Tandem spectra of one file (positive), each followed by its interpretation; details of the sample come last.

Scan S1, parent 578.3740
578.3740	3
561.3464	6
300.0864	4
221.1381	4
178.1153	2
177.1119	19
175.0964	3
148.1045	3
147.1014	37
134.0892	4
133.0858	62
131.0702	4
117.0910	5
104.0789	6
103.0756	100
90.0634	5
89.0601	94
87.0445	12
Fragment formulas: 177.1119 C8H17O4+, 147.1014 C7H15O3+, 103.0756 C5H11O2+, 89.0601 C4H9O2+. Likely COCCOCCOCCOCCOCCOCCOCCOCCOCCOCCOCCOCCO (C25H52O13, [M+NH4]+). Class: Organooxygen compounds. RT = 171 s.
Chance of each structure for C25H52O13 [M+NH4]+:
- COCCOCCOCCOCCOCCOCCOCCOCCOCCOCCOCCOCCO: 0.70
- something else: 0.30

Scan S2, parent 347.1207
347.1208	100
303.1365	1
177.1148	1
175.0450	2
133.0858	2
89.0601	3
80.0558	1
Fragments with one fitting formula: 89.0601 C4H9O2+. Commonly read as 89.0601 (polyethylene glycol unit), though other structures fit. Ranked ion formulas (unconfirmed): C15H18F3N2O4+, score 0.09. RT = 171 s

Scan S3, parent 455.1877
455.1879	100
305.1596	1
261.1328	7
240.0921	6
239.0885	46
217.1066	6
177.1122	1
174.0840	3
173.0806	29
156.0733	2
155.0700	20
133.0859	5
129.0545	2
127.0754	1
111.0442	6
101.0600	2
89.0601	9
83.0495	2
[2M+Na]+ of C10H16O5; best candidate, uncertain: Lactone G (AA-DEG), O=C1CCCCC(=O)OCCOCCO1. Another ion of the same compound would help confirm this. RT = 170 s

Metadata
Species: Homo sapiens
Instrument: Q Exactive
Preparation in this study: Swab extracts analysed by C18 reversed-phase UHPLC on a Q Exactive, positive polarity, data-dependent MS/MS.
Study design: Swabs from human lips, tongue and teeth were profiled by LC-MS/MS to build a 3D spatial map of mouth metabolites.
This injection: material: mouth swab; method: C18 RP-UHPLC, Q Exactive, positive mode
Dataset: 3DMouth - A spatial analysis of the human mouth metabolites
